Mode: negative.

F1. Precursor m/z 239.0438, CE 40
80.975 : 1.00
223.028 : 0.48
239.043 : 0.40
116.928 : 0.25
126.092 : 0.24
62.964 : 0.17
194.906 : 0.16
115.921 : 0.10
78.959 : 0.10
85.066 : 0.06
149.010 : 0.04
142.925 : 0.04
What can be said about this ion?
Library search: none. No confident formula. Fragments with one fitting formula: 85.066 C5H9O-. The spectrum may be mixed. Observed at 4.0 min.

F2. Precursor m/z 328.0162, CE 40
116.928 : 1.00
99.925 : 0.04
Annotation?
Reads as inorganic or metal-containing ion. (p = 0.80). Observed at 4.0 min.

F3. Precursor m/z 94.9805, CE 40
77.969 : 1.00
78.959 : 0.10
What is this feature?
Reads as inorganic or metal-containing ion. A better scan would help confirm this. (p = 0.78). Observed at 4.0 min.

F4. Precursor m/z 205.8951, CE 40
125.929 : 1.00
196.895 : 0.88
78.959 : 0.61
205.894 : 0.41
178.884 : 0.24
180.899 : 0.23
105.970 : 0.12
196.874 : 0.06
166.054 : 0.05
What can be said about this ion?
Reads as inorganic or metal-containing ion. (p = 0.80). Observed at 4.0 min.

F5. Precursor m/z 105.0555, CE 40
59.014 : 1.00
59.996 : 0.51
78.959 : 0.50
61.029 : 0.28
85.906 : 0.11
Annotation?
Tentatively Diethylene glycol, OCCOCCO or a related isomer (C4H10O3, [M-H]-). Likely class: Organooxygen compounds. (p = 0.51). Observed at 4.0 min.
Ranked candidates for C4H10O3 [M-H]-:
Diethylene glycol, OCCOCCO 50%
not listed 50%
Assigned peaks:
m/z 59.014 C2H3O2- (C2H6O lost)
m/z 61.029 C2H5O2- (C2H4O lost)

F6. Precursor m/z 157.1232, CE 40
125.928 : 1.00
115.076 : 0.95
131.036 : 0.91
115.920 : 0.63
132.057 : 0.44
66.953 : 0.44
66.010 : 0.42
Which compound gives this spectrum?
Best ion formula, uncertain: C9H17O2-. Much of the strong signal is not assigned to this ion. Observed at 4.0 min.

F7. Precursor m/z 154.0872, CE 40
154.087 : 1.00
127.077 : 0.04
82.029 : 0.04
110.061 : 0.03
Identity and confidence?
Ion C8H12NO2-, likely [M-H]- of C8H13NO2; structure open. (p = 0.90). Observed at 4.1 min.
Assigned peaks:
m/z 82.029 C4H4NO- (C4H8O lost)
m/z 110.061 C6H8NO- (C2H4O lost)
m/z 127.077 C7H11O2- (HCN lost)
m/z 154.087 C8H12NO2- precursor

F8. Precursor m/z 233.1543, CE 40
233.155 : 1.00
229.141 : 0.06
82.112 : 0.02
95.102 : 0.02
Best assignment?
Best ion formula, uncertain: C15H21O2-. Observed at 4.1 min.

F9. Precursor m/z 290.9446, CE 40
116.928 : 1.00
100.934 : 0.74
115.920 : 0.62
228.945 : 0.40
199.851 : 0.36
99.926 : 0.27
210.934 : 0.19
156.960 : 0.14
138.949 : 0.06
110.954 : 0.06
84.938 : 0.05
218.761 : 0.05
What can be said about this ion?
Reads as inorganic or metal-containing ion. (p = 0.80). Observed at 4.1 min.

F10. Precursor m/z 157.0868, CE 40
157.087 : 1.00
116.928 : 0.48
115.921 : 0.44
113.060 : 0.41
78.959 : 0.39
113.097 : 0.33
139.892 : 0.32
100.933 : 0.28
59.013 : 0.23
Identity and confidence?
The ion is C8H13O3-. The spectrum may be mixed. Observed at 4.1 min.

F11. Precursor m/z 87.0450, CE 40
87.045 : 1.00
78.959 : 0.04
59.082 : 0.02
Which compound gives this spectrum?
Best ion formula, uncertain: C4H7O2-. This ion alone may not settle the call. Observed at 4.1 min.

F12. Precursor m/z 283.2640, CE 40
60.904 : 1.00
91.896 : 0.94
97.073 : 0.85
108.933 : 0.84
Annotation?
The ion is C18H35O2-. Much of the strong signal is not assigned to this ion. Observed at 4.1 min.

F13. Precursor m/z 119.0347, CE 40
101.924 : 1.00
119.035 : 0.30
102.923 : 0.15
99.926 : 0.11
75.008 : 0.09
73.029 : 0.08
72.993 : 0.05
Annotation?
Reads as inorganic or metal-containing ion. (p = 0.80) The spectrum may be mixed. Observed at 4.1 min.

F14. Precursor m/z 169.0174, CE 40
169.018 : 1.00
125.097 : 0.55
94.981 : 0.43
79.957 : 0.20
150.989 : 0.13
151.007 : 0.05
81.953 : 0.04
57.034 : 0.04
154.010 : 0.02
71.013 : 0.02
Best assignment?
Best ion formula, uncertain: C4H9O5S-. The spectrum may be mixed. Observed at 4.1 min.

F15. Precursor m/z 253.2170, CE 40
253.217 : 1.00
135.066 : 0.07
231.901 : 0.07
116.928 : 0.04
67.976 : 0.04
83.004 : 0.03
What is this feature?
The ion is C16H29O2-. Observed at 4.1 min.

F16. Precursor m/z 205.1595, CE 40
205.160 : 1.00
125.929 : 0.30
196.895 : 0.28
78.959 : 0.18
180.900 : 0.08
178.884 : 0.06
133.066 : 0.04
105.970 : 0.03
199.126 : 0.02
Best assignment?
Best ion formula, uncertain: C14H21O-. This spectrum alone may not be enough to confirm it. Observed at 4.1 min.

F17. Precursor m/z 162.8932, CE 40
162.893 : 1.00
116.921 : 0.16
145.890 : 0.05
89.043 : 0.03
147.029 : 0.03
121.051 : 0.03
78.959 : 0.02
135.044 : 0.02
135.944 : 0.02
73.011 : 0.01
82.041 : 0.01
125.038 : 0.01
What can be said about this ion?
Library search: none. No confident formula. The spectrum may be mixed. Observed at 4.1 min.

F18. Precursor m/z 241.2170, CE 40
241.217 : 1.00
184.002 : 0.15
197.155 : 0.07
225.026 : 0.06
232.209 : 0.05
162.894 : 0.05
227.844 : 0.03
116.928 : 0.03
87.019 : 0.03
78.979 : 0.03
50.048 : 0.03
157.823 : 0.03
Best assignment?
Ion C15H29O2-, likely [M-H]- of C15H30O2; structure open. Observed at 4.1 min.

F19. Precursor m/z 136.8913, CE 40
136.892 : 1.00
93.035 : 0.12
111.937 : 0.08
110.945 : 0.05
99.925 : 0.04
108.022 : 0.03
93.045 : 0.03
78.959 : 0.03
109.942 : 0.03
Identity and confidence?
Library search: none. No confident formula. The spectrum may be mixed. Observed at 4.1 min.

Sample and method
Acquired on: Thermo Q Exactive HF-X Orbitrap
Run type: pooled QC
Method: data-dependent MS/MS, negative mode
This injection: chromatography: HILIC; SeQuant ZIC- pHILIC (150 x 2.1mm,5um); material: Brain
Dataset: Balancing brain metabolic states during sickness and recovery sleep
